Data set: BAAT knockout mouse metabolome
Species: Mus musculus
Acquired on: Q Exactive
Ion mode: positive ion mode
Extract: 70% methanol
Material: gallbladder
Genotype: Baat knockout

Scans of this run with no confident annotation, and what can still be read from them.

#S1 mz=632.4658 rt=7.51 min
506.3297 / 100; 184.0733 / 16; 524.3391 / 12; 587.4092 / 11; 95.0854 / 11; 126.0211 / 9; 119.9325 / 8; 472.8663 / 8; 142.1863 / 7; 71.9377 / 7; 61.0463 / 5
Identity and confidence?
Mass differences fit C2H7N to 587.4092. By mass alone: 95.0854 C7H11+.

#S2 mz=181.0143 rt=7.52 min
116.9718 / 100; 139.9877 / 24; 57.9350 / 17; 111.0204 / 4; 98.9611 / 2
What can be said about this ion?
Reads as inorganic or metal-containing ion.

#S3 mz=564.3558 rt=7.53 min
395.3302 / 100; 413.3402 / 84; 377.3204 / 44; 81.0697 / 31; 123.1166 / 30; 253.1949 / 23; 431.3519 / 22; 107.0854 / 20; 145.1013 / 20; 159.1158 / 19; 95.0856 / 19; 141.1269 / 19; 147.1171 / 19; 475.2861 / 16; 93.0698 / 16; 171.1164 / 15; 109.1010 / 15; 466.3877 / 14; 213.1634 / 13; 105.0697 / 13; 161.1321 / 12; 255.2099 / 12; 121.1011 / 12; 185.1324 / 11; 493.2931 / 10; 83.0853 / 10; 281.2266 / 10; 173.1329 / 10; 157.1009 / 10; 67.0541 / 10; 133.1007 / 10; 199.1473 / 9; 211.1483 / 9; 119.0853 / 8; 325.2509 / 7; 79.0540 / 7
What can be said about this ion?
C28H54NO8S+; most likely C28H50O8S as [M+NH4]+. No structure assigned.
Peak assignments: 475.2861 C28H43O4S+ (loss of H11NO4) | 466.3877 C28H52NO4+ (loss of H2O4S) | 281.2266 C21H29+ | 255.2099 C19H27+ | 253.1949 C19H25+ | 213.1634 C16H21+ | 211.1483 C16H19+ | 199.1473 C15H19+ | 185.1324 C14H17+ | 173.1329 C13H17+ | 171.1164 C13H15+ | 161.1321 C12H17+ | 159.1158 C12H15+ | 157.1009 C12H13+ | 147.1171 C11H15+ | 145.1013 C11H13+ | 141.1269 C9H17O+ | 133.1007 C10H13+ | 123.1166 C9H15+ | 121.1011 C9H13+ | 119.0853 C9H11+ | 109.1010 C8H13+ | 107.0854 C8H11+ | 105.0697 C8H9+ | 95.0856 C7H11+ | 93.0698 C7H9+ | 83.0853 C6H11+ | 81.0697 C6H9+ | 79.0540 C6H7+ | 67.0541 C5H7+

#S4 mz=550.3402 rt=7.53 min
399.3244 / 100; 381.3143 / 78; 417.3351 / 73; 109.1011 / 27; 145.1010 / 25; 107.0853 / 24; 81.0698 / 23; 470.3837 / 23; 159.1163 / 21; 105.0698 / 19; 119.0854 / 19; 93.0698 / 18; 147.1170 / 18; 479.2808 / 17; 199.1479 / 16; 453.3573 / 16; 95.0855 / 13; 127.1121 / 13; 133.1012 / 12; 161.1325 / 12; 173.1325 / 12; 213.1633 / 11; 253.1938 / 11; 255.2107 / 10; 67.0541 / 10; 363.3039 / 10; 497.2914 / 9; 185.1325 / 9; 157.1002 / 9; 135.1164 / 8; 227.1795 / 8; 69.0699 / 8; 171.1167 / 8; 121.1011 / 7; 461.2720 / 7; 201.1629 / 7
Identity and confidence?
Composition C27H52NO8S+; not identified further. Class: Steroids and steroid derivatives.
Peak assignments: 497.2914 C27H45O6S+ (loss of 2 H2O + NH3) | 479.2808 C27H43O5S+ (loss of H9NO3) | 470.3837 C27H52NO5+ (loss of SO3) | 461.2720 C27H41O4S+ (loss of H11NO4) | 453.3573 C27H49O5+ (loss of H3NO3S) | 255.2107 C19H27+ | 253.1938 C19H25+ | 227.1795 C17H23+ | 213.1633 C16H21+ | 201.1629 C15H21+ | 199.1479 C15H19+ | 185.1325 C14H17+ | 173.1325 C13H17+ | 171.1167 C13H15+ | 161.1325 C12H17+ | 159.1163 C12H15+ | 157.1002 C12H13+ | 147.1170 C11H15+ | 145.1010 C11H13+ | 135.1164 C10H15+ | 133.1012 C10H13+ | 127.1121 C8H15O+ | 121.1011 C9H13+ | 119.0854 C9H11+ | 109.1011 C8H13+ | 107.0853 C8H11+ | 105.0698 C8H9+ | 95.0855 C7H11+ | 93.0698 C7H9+ | 81.0698 C6H9+ | 69.0699 C5H9+ | 67.0541 C5H7+

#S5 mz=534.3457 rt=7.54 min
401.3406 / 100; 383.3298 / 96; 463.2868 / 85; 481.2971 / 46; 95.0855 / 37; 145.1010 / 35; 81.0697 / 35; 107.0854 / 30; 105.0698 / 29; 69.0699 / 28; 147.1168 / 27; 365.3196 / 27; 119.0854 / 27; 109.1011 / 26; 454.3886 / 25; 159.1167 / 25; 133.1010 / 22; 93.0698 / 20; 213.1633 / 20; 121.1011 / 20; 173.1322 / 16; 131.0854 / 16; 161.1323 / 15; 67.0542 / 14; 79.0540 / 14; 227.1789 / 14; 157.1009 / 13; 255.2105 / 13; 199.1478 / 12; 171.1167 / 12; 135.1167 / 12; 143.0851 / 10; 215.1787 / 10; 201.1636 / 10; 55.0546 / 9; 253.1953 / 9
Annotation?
Composition C27H52NO7S+; not identified further. Class: Steroids and steroid derivatives.
Peak assignments: 481.2971 C27H45O5S+ (loss of 2 H2O + NH3) | 463.2868 C27H43O4S+ (loss of H9NO3) | 454.3886 C27H52NO4+ (loss of SO3) | 255.2105 C19H27+ | 253.1953 C19H25+ | 227.1789 C17H23+ | 215.1787 C16H23+ | 213.1633 C16H21+ | 201.1636 C15H21+ | 199.1478 C15H19+ | 173.1322 C13H17+ | 171.1167 C13H15+ | 161.1323 C12H17+ | 159.1167 C12H15+ | 157.1009 C12H13+ | 147.1168 C11H15+ | 145.1010 C11H13+ | 143.0851 C11H11+ | 135.1167 C10H15+ | 133.1010 C10H13+ | 131.0854 C10H11+ | 121.1011 C9H13+ | 119.0854 C9H11+ | 109.1011 C8H13+ | 107.0854 C8H11+ | 105.0698 C8H9+ | 95.0855 C7H11+ | 93.0698 C7H9+ | 81.0697 C6H9+ | 79.0540 C6H7+ | 69.0699 C5H9+ | 67.0542 C5H7+ | 55.0546 C4H7+

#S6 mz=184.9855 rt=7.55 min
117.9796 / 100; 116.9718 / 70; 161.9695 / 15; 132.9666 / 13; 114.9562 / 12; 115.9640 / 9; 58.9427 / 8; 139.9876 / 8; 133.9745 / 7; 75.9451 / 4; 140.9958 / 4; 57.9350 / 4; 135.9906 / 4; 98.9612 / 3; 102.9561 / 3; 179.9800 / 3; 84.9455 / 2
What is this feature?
Reads as inorganic or metal-containing ion.

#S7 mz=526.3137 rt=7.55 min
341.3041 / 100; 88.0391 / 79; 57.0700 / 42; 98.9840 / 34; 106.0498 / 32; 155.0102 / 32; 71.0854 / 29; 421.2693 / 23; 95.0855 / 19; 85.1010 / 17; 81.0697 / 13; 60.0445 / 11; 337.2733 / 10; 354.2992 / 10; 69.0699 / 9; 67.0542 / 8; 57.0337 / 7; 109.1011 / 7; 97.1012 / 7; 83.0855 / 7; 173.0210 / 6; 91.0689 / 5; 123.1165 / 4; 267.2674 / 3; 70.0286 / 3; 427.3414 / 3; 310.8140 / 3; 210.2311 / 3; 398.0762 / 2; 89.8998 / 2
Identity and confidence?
A weak lead: LPS 18:0, C24H48NO9P, [M+H]+.
Peak assignments: 421.2693 C21H42O6P+ (loss of C3H7NO3) | 354.2992 C21H40NO3+ (loss of C3H9O6P) | 341.3041 C21H41O3+ (loss of C3H8NO6P) | 337.2733 C21H37O3+ (loss of C3H12NO6P) | 173.0210 C3H10O6P+ | 155.0102 C3H8O5P+ | 123.1165 C9H15+ | 109.1011 C8H13+ | 106.0498 C3H8NO3+ | 98.9840 H4O4P+ | 97.1012 C7H13+ | 95.0855 C7H11+ | 88.0391 C3H6NO2+ | 85.1010 C6H13+ | 83.0855 C6H11+ | 81.0697 C6H9+ | 71.0854 C5H11+ | 69.0699 C5H9+ | 67.0542 C5H7+ | 60.0445 C2H6NO+ | 57.0700 C4H9+ | 57.0337 C3H5O+

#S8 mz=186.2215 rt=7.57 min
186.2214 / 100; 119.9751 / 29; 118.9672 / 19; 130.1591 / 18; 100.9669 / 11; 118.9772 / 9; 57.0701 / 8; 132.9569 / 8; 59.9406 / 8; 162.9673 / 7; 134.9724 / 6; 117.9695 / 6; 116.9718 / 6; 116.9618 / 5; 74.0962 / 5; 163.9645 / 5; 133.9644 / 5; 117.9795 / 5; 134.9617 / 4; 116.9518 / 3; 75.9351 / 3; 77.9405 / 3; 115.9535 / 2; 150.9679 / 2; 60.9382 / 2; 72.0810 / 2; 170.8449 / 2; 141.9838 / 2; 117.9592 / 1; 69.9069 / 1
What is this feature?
Composition C12H28N+; not identified further.

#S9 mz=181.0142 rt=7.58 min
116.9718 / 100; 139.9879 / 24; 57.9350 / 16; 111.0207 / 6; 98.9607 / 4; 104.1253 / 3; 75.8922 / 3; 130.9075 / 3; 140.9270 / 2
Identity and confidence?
Reads as inorganic or metal-containing ion.

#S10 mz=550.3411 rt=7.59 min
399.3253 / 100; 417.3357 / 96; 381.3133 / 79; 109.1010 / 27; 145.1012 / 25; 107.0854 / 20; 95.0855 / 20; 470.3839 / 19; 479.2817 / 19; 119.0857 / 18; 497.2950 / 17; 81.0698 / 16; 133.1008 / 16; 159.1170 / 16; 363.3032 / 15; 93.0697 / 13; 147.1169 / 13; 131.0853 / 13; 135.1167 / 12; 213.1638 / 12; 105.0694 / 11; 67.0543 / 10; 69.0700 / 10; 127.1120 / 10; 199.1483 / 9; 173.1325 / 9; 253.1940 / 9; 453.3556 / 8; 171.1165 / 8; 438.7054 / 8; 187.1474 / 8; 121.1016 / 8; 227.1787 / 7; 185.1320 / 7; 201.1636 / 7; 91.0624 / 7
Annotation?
Composition C27H52NO8S+; not identified further.

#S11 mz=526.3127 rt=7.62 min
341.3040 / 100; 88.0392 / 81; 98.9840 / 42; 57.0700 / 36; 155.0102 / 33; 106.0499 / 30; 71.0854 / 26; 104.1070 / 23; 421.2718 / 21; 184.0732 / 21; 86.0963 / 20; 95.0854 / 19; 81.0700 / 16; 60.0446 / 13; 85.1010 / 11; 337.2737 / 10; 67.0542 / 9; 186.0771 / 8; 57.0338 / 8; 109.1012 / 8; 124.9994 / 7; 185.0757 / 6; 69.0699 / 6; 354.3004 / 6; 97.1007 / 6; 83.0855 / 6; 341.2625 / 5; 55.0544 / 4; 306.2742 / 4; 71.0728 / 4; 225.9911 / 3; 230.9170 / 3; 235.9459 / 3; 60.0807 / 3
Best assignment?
A weak lead: LPS 18:0, C24H48NO9P, [M+H]+.
Peak assignments: 421.2718 C21H42O6P+ (loss of C3H7NO3) | 354.3004 C21H40NO3+ (loss of C3H9O6P) | 341.3040 C21H41O3+ (loss of C3H8NO6P) | 337.2737 C21H37O3+ (loss of C3H12NO6P) | 184.0732 C5H15NO4P+ | 155.0102 C3H8O5P+ | 124.9994 C2H6O4P+ | 109.1012 C8H13+ | 106.0499 C3H8NO3+ | 104.1070 C5H14NO+ | 98.9840 H4O4P+ | 97.1007 C7H13+ | 95.0854 C7H11+ | 88.0392 C3H6NO2+ | 86.0963 C5H12N+ | 85.1010 C6H13+ | 83.0855 C6H11+ | 81.0700 C6H9+ | 71.0854 C5H11+ | 69.0699 C5H9+ | 67.0542 C5H7+ | 60.0446 C2H6NO+ | 57.0700 C4H9+ | 57.0338 C3H5O+ | 55.0544 C4H7+

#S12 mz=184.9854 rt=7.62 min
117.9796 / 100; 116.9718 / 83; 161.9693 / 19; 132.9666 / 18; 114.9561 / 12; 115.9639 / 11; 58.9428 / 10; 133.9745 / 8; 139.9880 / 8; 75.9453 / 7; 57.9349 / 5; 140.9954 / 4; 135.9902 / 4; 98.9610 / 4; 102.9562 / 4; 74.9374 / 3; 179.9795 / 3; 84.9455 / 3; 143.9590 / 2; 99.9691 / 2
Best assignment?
Reads as inorganic or metal-containing ion.

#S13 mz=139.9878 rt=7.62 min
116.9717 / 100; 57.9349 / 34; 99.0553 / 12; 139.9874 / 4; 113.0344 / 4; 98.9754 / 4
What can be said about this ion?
Reads as inorganic or metal-containing ion.

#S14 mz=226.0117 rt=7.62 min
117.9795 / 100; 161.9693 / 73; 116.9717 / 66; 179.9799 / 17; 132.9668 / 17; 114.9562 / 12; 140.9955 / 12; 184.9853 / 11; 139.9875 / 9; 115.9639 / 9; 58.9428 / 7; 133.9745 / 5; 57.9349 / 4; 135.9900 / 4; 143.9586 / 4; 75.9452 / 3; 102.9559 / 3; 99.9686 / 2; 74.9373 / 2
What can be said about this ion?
Reads as inorganic or metal-containing ion.

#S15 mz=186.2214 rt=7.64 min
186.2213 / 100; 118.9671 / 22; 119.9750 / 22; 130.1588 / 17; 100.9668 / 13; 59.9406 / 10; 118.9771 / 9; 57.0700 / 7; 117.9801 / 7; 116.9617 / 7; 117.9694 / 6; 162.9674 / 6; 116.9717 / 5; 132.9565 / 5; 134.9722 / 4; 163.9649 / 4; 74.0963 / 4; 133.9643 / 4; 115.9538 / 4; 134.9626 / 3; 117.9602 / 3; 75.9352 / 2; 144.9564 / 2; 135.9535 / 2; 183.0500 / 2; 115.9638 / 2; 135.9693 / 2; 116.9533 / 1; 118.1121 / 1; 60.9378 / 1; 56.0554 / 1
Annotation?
Composition C12H28N+; not identified further.

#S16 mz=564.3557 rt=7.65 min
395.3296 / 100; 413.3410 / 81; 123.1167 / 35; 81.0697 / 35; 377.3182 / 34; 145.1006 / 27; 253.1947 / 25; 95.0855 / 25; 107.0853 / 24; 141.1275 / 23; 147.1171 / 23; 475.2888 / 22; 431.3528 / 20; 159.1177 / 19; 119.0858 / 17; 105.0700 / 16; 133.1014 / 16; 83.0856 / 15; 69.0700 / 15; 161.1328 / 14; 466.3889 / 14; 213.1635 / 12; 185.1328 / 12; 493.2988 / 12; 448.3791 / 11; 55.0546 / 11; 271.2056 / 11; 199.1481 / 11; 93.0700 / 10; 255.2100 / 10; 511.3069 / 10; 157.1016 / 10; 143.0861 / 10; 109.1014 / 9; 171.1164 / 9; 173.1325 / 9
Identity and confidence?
C28H54NO8S+; most likely C28H50O8S as [M+NH4]+. No structure assigned. Class: Steroids and steroid derivatives.
Possible structures for C28H50O8S [M+NH4]+ (probability): CC(CCC(C)(O)C(C)(C)OS(=O)(=O)O)C1CCC2C3C(O)CC4CC(O)CCC4(C)C3CC(O)C12C (in silico): 0.13 | something else: 0.87
Peak assignments: 511.3069 C28H47O6S+ (loss of 2 H2O + NH3) | 493.2988 C28H45O5S+ (loss of H9NO3) | 475.2888 C28H43O4S+ (loss of H11NO4) | 466.3889 C28H52NO4+ (loss of H2O4S) | 431.3528 C25H51O3S+ (loss of C3H3NO5) | 271.2056 C19H27O+ | 255.2100 C19H27+ | 253.1947 C19H25+ | 213.1635 C16H21+ | 199.1481 C15H19+ | 185.1328 C14H17+ | 173.1325 C13H17+ | 171.1164 C13H15+ | 161.1328 C12H17+ | 157.1016 C12H13+ | 147.1171 C11H15+ | 145.1006 C11H13+ | 143.0861 C11H11+ | 141.1275 C9H17O+ | 133.1014 C10H13+ | 123.1167 C9H15+ | 119.0858 C9H11+ | 109.1014 C8H13+ | 107.0853 C8H11+ | 105.0700 C8H9+ | 95.0855 C7H11+ | 93.0700 C7H9+ | 83.0856 C6H11+ | 81.0697 C6H9+ | 69.0700 C5H9+ | 55.0546 C4H7+
